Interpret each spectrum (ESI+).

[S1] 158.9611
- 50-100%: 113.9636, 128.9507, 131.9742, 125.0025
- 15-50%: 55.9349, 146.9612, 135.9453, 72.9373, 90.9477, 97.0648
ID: Likely inorganic or metal-containing ion. (p = 0.80). Retention time: 491 s.

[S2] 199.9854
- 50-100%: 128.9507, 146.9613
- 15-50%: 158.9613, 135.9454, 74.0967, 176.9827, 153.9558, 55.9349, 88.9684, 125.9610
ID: Likely inorganic or metal-containing ion. (p = 0.80). Retention time: 492 s.

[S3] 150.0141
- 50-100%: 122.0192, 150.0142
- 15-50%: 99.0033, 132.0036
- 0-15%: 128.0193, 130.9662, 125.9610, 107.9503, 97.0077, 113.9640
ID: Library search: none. No formula scored well. Losses from the precursor: H2O to 132.0036, CO to 122.0192. Retention time: 492 s.

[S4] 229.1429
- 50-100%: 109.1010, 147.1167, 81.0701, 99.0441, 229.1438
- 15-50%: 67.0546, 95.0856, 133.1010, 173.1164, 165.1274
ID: Likely formula C12H20O4 ([M+H]+, ion C12H21O4+). (p = 0.83). Retention time: 493 s.
Peak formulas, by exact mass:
67.0546 C5H7+
81.0701 C6H9+
95.0856 C7H11+
99.0441 C5H7O2+
109.1010 C8H13+
147.1167 C11H15+
165.1274 C11H17O+
173.1164 C9H17O3+
229.1438 precursor

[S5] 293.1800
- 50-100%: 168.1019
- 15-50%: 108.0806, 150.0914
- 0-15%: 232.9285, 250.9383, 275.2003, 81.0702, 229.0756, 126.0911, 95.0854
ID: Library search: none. Ranked ion formulas (unconfirmed): C11H25N4O5+ (78% of fragment height). By mass alone: 108.0806 C7H10N+, 81.0702 C6H9+. Retention time: 494 s.

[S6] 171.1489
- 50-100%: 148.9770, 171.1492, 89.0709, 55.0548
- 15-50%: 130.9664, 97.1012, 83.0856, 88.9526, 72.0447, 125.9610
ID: Best ion formula, uncertain: C9H19N2O+. (p = 0.60). Retention time: 495 s.
Peak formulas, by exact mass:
55.0548 C4H7+
72.0447 C3H6NO+
83.0856 C6H11+
89.0709 C3H9N2O+
97.1012 C7H13+
171.1492 precursor

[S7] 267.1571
- 50-100%: 267.1562
- 0-15%: 209.1172, 249.1484, 99.0441, 95.0854, 244.8853, 81.0700, 121.1011, 231.1383, 71.0857
ID: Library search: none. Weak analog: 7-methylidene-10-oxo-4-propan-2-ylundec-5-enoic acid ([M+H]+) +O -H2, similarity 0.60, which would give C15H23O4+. Ranked ion formulas (unconfirmed): C15H23O4+ (90% of fragment height). Assuming C15H23O4+: main product ions: 249.1484 C15H21O3+, 231.1383 C15H19O2+, 209.1172 C12H17O3+, 99.0441 C5H7O2+, 95.0854 C7H11+, 81.0700 C6H9+, 71.0857 C5H11+. Retention time: 495 s.

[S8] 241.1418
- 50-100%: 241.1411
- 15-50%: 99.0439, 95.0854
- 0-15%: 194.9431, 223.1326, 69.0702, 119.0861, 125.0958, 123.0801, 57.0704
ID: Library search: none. No formula scored well. Losses from the precursor: H2O to 223.1326, C6H10O4 to 95.0854. By mass alone: 95.0854 C7H11+, 69.0702 C5H9+, 57.0704 C4H9+. Retention time: 495 s.

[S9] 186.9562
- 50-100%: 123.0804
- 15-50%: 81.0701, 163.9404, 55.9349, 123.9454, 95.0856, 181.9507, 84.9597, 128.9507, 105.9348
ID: Likely inorganic or metal-containing ion. (p = 0.80). Retention time: 497 s.

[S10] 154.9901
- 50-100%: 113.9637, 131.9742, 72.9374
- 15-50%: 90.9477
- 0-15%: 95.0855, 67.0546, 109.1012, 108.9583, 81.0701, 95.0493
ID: Likely inorganic or metal-containing ion. (p = 0.80). Retention time: 498 s.

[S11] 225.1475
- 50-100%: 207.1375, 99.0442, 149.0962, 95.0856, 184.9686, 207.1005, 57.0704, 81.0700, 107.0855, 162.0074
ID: Likely formula C13H20O3 ([M+H]+, ion C13H21O3+). (p = 0.84). Retention time: 499 s.
Peak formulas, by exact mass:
57.0704 C4H9+
81.0700 C6H9+
95.0856 C7H11+
99.0442 C5H7O2+
107.0855 C8H11+
149.0962 C10H13O+
207.1375 C13H19O2+

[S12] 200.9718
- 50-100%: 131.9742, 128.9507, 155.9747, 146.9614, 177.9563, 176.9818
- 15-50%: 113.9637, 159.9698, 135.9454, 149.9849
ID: Probably not a sample metabolite as such: iron adduct ion, FeC5H7NO4+. A better scan would help confirm this. (p = 0.94). Retention time: 502 s.

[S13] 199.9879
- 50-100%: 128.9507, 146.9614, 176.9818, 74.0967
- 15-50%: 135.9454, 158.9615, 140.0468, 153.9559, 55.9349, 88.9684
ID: Likely inorganic or metal-containing ion. (p = 0.80). Retention time: 502 s.

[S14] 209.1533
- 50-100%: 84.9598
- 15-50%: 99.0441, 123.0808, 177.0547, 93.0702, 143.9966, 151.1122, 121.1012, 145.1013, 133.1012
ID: Likely formula C13H20O2 ([M+H]+, ion C13H21O2+). (p = 0.80). Retention time: 503 s.
Peak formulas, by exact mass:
93.0702 C7H9+
99.0441 C5H7O2+
123.0808 C8H11O+
145.1013 C11H13+
151.1122 C10H15O+

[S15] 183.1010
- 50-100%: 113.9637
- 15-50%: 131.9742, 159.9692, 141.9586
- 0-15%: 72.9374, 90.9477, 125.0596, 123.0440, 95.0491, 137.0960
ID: Composition C10H15O3+; not identified further. A better scan would help confirm this. Some main peaks are unassigned, so the spectrum may be mixed. Retention time: 507 s.

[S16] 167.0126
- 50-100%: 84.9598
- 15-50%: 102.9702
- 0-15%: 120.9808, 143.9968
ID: Likely inorganic or metal-containing ion. (p = 0.80). Retention time: 508 s.

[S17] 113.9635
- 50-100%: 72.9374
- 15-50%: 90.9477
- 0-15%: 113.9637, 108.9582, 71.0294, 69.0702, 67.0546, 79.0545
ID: Probably not a sample metabolite as such: iron adduct ion, FeC2H4NO+. (p = 0.97). Retention time: 509 s.

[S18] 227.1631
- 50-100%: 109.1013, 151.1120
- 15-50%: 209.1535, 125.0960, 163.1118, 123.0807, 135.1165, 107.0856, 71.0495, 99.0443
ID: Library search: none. No formula scored well. Losses from the precursor: H2O to 209.1535. By mass alone: 109.1013 C8H13+, 107.0856 C8H11+. Retention time: 510 s.

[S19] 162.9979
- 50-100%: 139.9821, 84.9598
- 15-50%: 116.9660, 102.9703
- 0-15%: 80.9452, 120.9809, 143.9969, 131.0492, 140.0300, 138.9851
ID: Likely inorganic or metal-containing ion. A better scan would help confirm this. (p = 0.78). Retention time: 510 s.

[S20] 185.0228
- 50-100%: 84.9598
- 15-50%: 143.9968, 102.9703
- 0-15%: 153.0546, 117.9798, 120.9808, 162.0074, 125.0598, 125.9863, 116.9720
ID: Probably not a sample metabolite as such: calcium adduct ion, CaC6H8N3Na+. (p = 0.73). Retention time: 510 s.

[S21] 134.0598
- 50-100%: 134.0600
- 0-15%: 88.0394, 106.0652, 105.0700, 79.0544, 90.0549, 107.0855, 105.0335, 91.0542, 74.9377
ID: Likely formula C8H7NO ([M+H]+, ion C8H8NO+). Retention time: 511 s.

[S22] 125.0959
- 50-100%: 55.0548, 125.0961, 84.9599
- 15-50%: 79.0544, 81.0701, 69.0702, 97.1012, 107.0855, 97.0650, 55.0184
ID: Likely formula C8H12O ([M+H]+, ion C8H13O+). (p = 0.77). Retention time: 511 s.
Peak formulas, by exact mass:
55.0184 C3H3O+
55.0548 C4H7+
69.0702 C5H9+
79.0544 C6H7+
81.0701 C6H9+
97.0650 C6H9O+
97.1012 C7H13+
107.0855 C8H11+
125.0961 precursor

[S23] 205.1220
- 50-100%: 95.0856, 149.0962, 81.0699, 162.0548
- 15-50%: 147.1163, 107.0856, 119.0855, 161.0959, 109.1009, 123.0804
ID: Composition C13H17O2+; not identified further. A better scan would help confirm this. (p = 0.93). Retention time: 513 s.
Peak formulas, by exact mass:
81.0699 C6H9+
95.0856 C7H11+
107.0856 C8H11+
109.1009 C8H13+
119.0855 C9H11+
123.0804 C8H11O+
147.1163 C11H15+
149.0962 C10H13O+
161.0959 C11H13O+
Chance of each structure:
2-Hydroxyibuprofen, CC(C(=O)O)c1ccc(CC(C)(C)O)cc1 as [M+H-H2O]+ 23%
3-Isovalidene-3alpha,4-dihydrophthalide, CC(C)CC=C1OC(=O)C2=CC=CCC12 as [M+H]+ 4%
something else 73%

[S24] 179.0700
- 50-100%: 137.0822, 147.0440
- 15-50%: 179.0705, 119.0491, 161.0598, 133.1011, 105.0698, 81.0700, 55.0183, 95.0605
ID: Composition C10H11O3+; not identified further. (p = 1.00). Retention time: 513 s.
Peak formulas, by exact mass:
55.0183 C3H3O+
81.0700 C6H9+
105.0698 C8H9+
119.0491 C8H7O+
147.0440 C9H7O2+
161.0598 C10H9O2+
179.0705 precursor

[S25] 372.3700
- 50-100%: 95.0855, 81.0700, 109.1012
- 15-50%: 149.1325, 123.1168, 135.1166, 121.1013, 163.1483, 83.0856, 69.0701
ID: Best ion formula, uncertain: C27H47+. The selected precursor is its M+1 isotope peak. (p = 0.85). Retention time: 514 s.

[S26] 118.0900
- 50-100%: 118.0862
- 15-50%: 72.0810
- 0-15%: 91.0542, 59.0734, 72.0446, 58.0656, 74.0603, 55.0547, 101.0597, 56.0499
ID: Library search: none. No formula scored well. Retention time: 514 s.

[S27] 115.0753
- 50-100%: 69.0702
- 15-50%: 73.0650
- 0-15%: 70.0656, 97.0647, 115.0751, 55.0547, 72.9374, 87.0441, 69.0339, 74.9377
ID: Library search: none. No formula scored well. Losses from the precursor: H2O to 97.0647, C2H2O to 73.0650, CH2O2 to 69.0702. By mass alone: 87.0441 C4H7O2+, 70.0656 C4H8N+, 69.0702 C5H9+, 55.0547 C4H7+. Retention time: 515 s.

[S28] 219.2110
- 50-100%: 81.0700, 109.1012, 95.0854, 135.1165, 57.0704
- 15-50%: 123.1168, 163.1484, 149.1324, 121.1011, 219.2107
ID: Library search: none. No formula scored well. Losses from the precursor: C4H8 to 163.1484. By mass alone: 163.1484 C12H19+, 149.1324 C11H17+, 123.1168 C9H15+, 109.1012 C8H13+, 95.0854 C7H11+, 81.0700 C6H9+, 57.0704 C4H9+. Retention time: 515 s.

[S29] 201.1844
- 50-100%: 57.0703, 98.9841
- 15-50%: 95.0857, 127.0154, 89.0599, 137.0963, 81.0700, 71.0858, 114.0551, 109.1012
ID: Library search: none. No formula scored well. By mass alone: 89.0599 C4H9O2+, 71.0858 C5H11+, 57.0703 C4H9+. Commonly read as 89.0599 (polyethylene glycol unit), though other structures fit. Retention time: 516 s.

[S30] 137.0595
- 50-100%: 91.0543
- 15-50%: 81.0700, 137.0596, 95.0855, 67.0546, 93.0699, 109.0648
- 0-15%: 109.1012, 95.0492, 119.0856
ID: Likely formula C8H8O2 ([M+H]+, ion C8H9O2+). (p = 0.80). Retention time: 516 s.
Peak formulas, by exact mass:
67.0546 C5H7+
81.0700 C6H9+
91.0543 C7H7+
93.0699 C7H9+
95.0492 C6H7O+
109.0648 C7H9O+
137.0596 precursor
Chance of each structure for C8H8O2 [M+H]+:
4-ethylcyclohexa-3,5-diene-1,2-dione, CCC1=CC(=O)C(=O)C=C1 5%
3-ethylcyclohexa-3,5-diene-1,2-dione, CCC1=CC=CC(=O)C1=O 5%
2,6-Dimethylbenzoquinone, CC1=CC(=O)C=C(C)C1=O 4%
something else 86%

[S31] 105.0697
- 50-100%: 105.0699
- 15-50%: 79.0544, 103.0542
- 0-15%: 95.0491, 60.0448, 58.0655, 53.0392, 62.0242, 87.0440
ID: Composition C8H9+; not identified further. A better scan would help confirm this. Retention time: 517 s.

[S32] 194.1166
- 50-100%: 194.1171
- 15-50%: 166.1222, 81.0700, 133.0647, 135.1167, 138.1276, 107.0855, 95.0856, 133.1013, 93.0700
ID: Composition C11H16NO2+; not identified further. A better scan would help confirm this. (p = 0.93). Retention time: 517 s.
Peak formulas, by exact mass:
81.0700 C6H9+
93.0700 C7H9+
95.0856 C7H11+
107.0855 C8H11+
133.0647 C9H9O+
138.1276 C9H16N+
166.1222 C10H16NO+
194.1171 precursor

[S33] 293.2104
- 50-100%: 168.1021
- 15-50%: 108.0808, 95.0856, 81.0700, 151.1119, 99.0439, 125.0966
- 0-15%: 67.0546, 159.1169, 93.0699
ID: Composition C18H29O3+; not identified further. Some main peaks are unassigned, so the spectrum may be mixed. Retention time: 517 s.

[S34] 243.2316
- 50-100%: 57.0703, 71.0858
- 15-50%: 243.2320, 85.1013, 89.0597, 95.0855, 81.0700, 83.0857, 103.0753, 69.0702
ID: Likely formula C15H30O2 ([M+H]+, ion C15H31O2+). (p = 0.97). Retention time: 518 s.
Peak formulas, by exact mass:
57.0703 C4H9+
69.0702 C5H9+
71.0858 C5H11+
81.0700 C6H9+
83.0857 C6H11+
85.1013 C6H13+
95.0855 C7H11+
103.0753 C5H11O2+
243.2320 precursor
Chance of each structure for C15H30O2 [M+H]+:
Pentadecanoic acid, CCCCCCCCCCCCCCC(=O)O 12%
Methyl tetradecanoate, CCCCCCCCCCCCCC(=O)OC 4%
something else 84%

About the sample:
Organism or sample type: Homo sapiens
Instrument: Q Exactive
Extract: ethanol-water (9:1)
Clinical group: healthy
Material: feces
Method: C18 positive ESI, Q Exactive
Data set: Amerindians UrbanizationGradient
